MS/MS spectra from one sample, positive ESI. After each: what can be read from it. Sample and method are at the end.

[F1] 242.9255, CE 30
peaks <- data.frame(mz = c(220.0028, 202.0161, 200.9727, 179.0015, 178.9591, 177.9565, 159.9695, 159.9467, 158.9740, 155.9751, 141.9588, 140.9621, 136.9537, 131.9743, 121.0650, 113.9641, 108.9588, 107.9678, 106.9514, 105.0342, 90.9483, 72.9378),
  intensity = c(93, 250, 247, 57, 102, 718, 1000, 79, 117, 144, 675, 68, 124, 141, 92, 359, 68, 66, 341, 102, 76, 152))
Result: Reads as inorganic or metal-containing ion. The spectrum may be mixed. RT 34.9 min.

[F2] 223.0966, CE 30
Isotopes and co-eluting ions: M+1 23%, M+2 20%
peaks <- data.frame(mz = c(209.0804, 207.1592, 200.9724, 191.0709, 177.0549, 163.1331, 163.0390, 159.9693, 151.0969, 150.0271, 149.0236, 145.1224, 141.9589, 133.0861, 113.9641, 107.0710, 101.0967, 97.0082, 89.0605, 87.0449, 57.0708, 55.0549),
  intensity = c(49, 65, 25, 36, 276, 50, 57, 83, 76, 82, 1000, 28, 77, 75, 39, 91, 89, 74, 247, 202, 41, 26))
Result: [M+H]+ of C12H14O4, probably Diethyl phthalate, CCOC(=O)c1ccccc1C(=O)OCC. Class: Benzene and substituted derivatives. RT 34.9 min.
Fragment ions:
- 57.0708 C4H9+
- 87.0449 C4H7O2+
- 89.0605 C4H9O2+
- 107.0710 C4H11O3+
- 149.0236 C8H5O3+ (loss of C4H10O)
- 163.0390 C9H7O3+ (loss of C3H8O)
- 177.0549 C10H9O3+ (loss of C2H6O)
Possible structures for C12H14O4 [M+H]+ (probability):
- Diethyl phthalate, CCOC(=O)c1ccccc1C(=O)OCC (85%)
- none of these (15%)

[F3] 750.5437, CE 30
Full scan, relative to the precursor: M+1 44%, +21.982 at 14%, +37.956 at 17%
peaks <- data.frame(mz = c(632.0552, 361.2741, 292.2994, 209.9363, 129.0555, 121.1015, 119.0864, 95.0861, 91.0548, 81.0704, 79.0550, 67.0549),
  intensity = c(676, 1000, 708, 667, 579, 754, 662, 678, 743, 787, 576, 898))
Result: Best ion formula, uncertain: C43H77NO7P+. RT 34.9 min.
Fragment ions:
- 67.0549 C5H7+
- 79.0550 C6H7+
- 81.0704 C6H9+
- 91.0548 C7H7+
- 95.0861 C7H11+
- 119.0864 C9H11+
- 121.1015 C9H13+
- 129.0555 C6H9O3+
- 361.2741 C23H37O3+

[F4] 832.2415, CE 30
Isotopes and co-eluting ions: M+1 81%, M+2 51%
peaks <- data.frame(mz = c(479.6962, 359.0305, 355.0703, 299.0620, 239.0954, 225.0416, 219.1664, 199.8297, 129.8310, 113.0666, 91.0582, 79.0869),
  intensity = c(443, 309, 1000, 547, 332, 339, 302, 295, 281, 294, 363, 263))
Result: Reads as siloxane background ion. This scan alone may not settle the call. RT 35.0 min.

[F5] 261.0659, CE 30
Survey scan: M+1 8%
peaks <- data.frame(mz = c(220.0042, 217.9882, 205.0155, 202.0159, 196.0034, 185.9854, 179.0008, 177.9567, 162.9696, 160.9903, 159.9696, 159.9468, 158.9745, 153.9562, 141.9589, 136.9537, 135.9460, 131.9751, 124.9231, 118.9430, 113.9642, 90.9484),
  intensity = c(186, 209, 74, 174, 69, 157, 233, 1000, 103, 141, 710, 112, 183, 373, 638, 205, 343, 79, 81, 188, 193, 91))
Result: Probably not a sample metabolite as such: iron adduct ion, FeC9H19NO4+. This scan alone may not settle the call. RT 35.1 min.

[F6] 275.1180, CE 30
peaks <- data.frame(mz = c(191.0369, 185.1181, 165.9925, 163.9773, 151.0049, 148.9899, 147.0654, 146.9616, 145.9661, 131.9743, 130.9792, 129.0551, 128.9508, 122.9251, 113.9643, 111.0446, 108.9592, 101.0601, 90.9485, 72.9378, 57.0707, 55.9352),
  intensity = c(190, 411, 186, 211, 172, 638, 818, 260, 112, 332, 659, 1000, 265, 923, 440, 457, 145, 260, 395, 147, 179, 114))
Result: Probably not a sample metabolite as such: iron adduct ion, FeC12H24N2Na+. The spectrum may be mixed. RT 35.1 min.

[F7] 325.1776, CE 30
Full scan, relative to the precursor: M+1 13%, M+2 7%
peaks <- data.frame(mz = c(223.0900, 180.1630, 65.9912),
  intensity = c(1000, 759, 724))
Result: The ion is C16H30KO4+. This ion alone may not settle the call. RT 35.1 min.

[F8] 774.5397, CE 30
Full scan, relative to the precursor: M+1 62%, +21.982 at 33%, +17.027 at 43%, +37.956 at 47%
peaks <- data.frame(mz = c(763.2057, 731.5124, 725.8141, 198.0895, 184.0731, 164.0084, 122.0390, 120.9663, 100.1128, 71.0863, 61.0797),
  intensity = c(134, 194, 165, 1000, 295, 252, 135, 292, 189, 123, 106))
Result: Best ion formula, uncertain: C43H78NNaO7P+. This ion alone may not settle the call. RT 35.1 min.
Fragment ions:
- 71.0863 C5H11+
- 100.1128 C6H14N+
- 164.0084 C2H8NNaO4P+

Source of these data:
Organism listed for the study: Reticulitermes speratus
Instrument: Q Exactive
Run details: tissue: King food; organism: Reticulitermes speratus; isolate: KF_MT548
Accession: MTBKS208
